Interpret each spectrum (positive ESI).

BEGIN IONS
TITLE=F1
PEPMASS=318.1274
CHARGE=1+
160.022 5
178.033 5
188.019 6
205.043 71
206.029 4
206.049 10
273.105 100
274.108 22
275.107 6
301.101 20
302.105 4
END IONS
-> Ranked ion formulas (unconfirmed): C16H20N3O2S+ 0.92; C10H21N3NaO7+ 0.08. The first would be C16H19N3O2S as [M+H]+. Assuming C16H20N3O2S+: fragments: 301.101 C16H17N2O2S+, 273.105 C15H17N2OS+, 205.043 C10H9N2OS+, 178.033 C9H8NOS+, 160.022 C9H6NS+. Losses from the precursor: NH3 to 301.101. Elutes at 4.4 min.

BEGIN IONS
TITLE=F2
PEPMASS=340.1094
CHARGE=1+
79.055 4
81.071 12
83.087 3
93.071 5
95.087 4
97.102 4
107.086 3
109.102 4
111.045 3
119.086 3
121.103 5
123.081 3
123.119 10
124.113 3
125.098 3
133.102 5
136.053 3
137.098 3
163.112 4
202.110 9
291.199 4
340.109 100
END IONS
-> Low-mass fragments fit 123.081 C8H11O+, 119.086 C9H11+, 111.045 C6H7O2+, 107.086 C8H11+. Elutes at 4.4 min.

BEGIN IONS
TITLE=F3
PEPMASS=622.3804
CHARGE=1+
79.055 9 C6H7+
81.071 25
85.029 19 C4H5O2+
95.087 13 C7H11+
97.030 11 C5H5O2+
147.045 10 C9H7O2+
262.256 10
274.256 10
306.118 14 C12H20NO8+
394.301 26
406.302 37
407.302 9
424.307 76 C24H42NO5+
425.316 29
442.323 33
466.321 18
568.347 44
569.361 13
586.359 91 C30H52NO10+ (2 H2O lost)
587.361 44
604.368 100 C30H54NO11+ (H2O lost)
605.383 40
END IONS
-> Tentative composition C30H56NO12+. Elutes at 4.5 min.

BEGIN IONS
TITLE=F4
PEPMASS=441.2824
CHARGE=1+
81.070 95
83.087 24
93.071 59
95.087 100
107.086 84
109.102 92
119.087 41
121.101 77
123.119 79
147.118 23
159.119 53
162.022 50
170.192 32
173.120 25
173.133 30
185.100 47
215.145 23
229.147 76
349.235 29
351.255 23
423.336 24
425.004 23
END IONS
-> Low-mass fragments fit 173.133 C13H17+, 109.102 C8H13+, 107.086 C8H11+, 81.070 C6H9+. Elutes at 4.5 min.

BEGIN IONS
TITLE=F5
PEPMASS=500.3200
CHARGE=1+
81.071 2
143.032 6 C4H8NaO4+
210.077 4 C10H12NO4+
338.266 30 C18H37NNaO3+
339.269 7
380.233 3
380.277 59 C20H39NNaO4+
381.281 17
382.290 3
410.288 6 C21H41NNaO5+ (C3H6O3 lost)
458.972 9
459.983 2
460.968 4
464.298 18
465.301 7
476.983 6
478.990 4
500.319 100 precursor
END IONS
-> C24H47NNaO8+; most likely C24H47NO8 as [M+Na]+. No structure assigned. This ion alone may not settle the call. Elutes at 4.5 min.

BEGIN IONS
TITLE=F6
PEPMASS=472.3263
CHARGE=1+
81.070 6 C6H9+
93.070 4 C7H9+
95.087 5
121.102 5
322.280 7
334.275 6 C21H36NO2+
436.305 14 C25H42NO5+ (2 H2O lost)
437.318 4
454.316 100 C25H44NO6+ (H2O lost)
455.318 33
456.326 7
472.327 29 precursor
END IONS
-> Tentative composition C25H46NO7+. Elutes at 4.6 min.

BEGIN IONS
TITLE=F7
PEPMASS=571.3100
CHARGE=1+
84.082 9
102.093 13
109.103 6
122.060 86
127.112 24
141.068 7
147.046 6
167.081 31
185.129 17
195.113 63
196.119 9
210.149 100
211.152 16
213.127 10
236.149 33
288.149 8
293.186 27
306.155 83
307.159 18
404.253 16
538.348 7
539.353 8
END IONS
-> Low-mass fragments fit 127.112 C8H15O+, 122.060 C7H8NO+. Elutes at 4.6 min.

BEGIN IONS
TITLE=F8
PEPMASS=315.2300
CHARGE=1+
81.071 24 C6H9+
83.086 23 C6H11+
87.056 59
88.040 51
93.071 12
95.086 43 C7H11+
97.103 10
107.087 11
109.102 55 C8H13+
119.087 9
121.102 16
123.117 14
133.063 100 C7H10NaO+
133.103 9
135.118 9
147.119 10
165.166 8
200.204 12
279.232 22 C18H31O2+ (CHNa lost)
297.226 11
298.201 54
299.205 15
END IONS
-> Tentative composition C19H32NaO2+. This ion alone may not settle the call. Elutes at 4.6 min.

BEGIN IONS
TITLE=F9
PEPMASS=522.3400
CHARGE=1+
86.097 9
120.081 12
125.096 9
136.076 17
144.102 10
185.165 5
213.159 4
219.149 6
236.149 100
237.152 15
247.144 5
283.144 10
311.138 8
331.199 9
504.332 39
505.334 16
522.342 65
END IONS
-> Losses from the precursor: H2O to 504.332. Low-mass fragments fit 125.096 C8H13O+, 120.081 C8H10N+, 86.097 C5H12N+. Elutes at 4.7 min.

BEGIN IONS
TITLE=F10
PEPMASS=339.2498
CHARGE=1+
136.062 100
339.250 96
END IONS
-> Ranked ion formulas (unconfirmed): C16H31N6O2+ 0.10. Low-mass fragments fit 136.062 C5H6N5+. Commonly read as 136.062 (protonated adenine), though other structures fit. Elutes at 4.7 min.

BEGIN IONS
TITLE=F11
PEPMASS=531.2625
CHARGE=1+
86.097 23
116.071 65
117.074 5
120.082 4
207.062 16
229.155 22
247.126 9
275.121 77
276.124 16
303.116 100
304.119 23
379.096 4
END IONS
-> Low-mass fragments fit 116.071 C5H10NO2+, 86.097 C5H12N+. Commonly read as 86.097 (leucine or isoleucine immonium), though other structures fit. Elutes at 4.8 min.

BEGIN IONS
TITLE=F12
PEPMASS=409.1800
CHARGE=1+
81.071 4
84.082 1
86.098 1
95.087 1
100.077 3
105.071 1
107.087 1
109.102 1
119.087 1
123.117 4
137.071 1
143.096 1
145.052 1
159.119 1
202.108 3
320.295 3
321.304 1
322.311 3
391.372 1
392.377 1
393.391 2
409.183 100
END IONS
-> Low-mass fragments fit 81.071 C6H9+. Elutes at 4.8 min.

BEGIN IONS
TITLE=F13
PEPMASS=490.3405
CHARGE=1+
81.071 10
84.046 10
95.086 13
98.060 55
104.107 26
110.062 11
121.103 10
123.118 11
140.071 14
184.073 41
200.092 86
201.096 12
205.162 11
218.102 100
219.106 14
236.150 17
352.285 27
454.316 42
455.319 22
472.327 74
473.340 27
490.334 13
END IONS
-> Low-mass fragments fit 140.071 C7H10NO2+, 104.107 C5H14NO+, 98.060 C5H8NO+, 95.086 C7H11+. Commonly read as 104.107 (choline), though other structures fit. Elutes at 4.8 min.

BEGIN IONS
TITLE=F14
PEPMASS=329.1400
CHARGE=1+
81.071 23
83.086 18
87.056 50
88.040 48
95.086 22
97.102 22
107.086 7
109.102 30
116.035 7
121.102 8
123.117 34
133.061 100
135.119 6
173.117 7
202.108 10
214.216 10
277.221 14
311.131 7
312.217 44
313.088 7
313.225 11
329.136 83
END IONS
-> Low-mass fragments fit 173.117 C9H17O3+, 116.035 C4H6NO3+, 109.102 C8H13+, 107.086 C8H11+, 97.102 C7H13+, 95.086 C7H11+, 88.040 C3H6NO2+, 87.056 C3H7N2O+, 83.086 C6H11+, 81.071 C6H9+. Elutes at 4.8 min.

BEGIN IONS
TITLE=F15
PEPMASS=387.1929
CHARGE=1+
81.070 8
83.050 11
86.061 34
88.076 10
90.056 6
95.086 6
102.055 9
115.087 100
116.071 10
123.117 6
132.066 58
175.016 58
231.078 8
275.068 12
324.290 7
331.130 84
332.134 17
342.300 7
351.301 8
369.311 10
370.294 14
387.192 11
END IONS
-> Losses from the precursor: C4H8 to 331.130. Low-mass fragments fit 132.066 C5H10NO3+, 116.071 C5H10NO2+, 115.087 C5H11N2O+, 102.055 C4H8NO2+, 95.086 C7H11+, 90.056 C3H8NO2+, 88.076 C4H10NO+, 86.061 C4H8NO+, 83.050 C5H7O+, 81.070 C6H9+. Elutes at 4.8 min.

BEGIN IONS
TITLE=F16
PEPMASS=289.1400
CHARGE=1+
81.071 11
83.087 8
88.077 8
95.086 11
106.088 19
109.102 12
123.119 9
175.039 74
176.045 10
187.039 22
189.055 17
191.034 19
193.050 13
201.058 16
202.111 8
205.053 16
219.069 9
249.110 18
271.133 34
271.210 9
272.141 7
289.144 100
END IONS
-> Low-mass fragments fit 109.102 C8H13+, 95.086 C7H11+, 81.071 C6H9+. Elutes at 4.8 min.

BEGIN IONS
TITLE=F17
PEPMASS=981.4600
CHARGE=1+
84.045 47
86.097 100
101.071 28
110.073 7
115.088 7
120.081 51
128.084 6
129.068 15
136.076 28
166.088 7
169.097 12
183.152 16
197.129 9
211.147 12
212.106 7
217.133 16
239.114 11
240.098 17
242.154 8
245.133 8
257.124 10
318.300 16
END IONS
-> Low-mass fragments fit 136.076 C8H10NO+, 120.081 C8H10N+, 101.071 C4H9N2O+, 86.097 C5H12N+, 84.045 C4H6NO+. Commonly read as 136.076 (tyrosine immonium), 120.081 (phenylalanine immonium), 86.097 (leucine or isoleucine immonium), though other structures fit. Elutes at 4.9 min.

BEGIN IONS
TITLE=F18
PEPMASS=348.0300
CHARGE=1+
151.018 5
188.039 5
251.002 99 C13H9Cl2O+ (C3H3N3O lost)
252.006 18
252.999 54
348.030 100 precursor
END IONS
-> C16H12Cl2N3O2+; most likely C16H11Cl2N3O2 as [M+H]+. No structure assigned. Elutes at 4.9 min.
Structure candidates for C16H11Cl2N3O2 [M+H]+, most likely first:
  O=C(Cn1cncn1)c1ccc(Oc2ccc(Cl)cc2)cc1Cl (25%)
  O=C(Cn1cncn1)c1ccc(Oc2ccc(Cl)cc2)c(Cl)c1 (4%)
  something else (71%)

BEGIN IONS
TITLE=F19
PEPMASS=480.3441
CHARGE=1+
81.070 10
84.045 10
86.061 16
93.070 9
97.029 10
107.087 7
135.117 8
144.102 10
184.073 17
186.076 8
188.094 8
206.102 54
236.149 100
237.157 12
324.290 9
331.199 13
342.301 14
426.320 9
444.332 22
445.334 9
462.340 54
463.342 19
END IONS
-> Low-mass fragments fit 135.117 C10H15+, 97.029 C5H5O2+, 93.070 C7H9+, 86.061 C4H8NO+, 84.045 C4H6NO+, 81.070 C6H9+. Elutes at 4.9 min.

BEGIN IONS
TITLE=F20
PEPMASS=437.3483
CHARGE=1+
81.071 13 C6H9+
83.087 3
93.071 4
95.086 13 C7H11+
107.086 4 C8H11+
109.101 7 C8H13+
112.087 11 C5H10N3+
115.087 10 C5H11N2O+
116.071 16 C5H10NO2+
121.101 4
123.117 8
130.098 3 C5H12N3O+
158.092 31 C6H12N3O2+
161.107 28 C10H13N2+
175.119 16 C6H15N4O2+
264.269 4 C18H34N+
265.272 4
378.308 8
379.303 3
420.322 8 C24H42N3O3+ (NH3 lost)
421.321 4
437.348 100 precursor
END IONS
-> Tentatively the lipid FA 18:2 amide of arginine (C24H44N4O3, [M+H]+). Elutes at 5.1 min.

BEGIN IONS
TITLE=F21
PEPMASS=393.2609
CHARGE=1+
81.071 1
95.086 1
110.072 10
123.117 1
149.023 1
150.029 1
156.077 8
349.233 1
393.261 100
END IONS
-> Tentative composition C21H38NaO5+. This ion alone may not settle the call. Elutes at 5.1 min.

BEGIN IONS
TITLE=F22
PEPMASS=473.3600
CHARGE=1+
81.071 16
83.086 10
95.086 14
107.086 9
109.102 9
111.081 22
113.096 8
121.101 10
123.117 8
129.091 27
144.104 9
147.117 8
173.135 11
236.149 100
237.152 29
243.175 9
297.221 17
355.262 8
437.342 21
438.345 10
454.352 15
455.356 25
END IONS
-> Low-mass fragments fit 147.117 C11H15+, 129.091 C7H13O2+, 113.096 C7H13O+, 111.081 C7H11O+, 109.102 C8H13+, 107.086 C8H11+, 95.086 C7H11+, 83.086 C6H11+, 81.071 C6H9+. Elutes at 5.1 min.

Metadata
Organism: Zea mays
MS platform: Q-Exactive
Health: healthy
Method: Q-Exactive LC-MS/MS
Data set: 3D-Maize I
Accession: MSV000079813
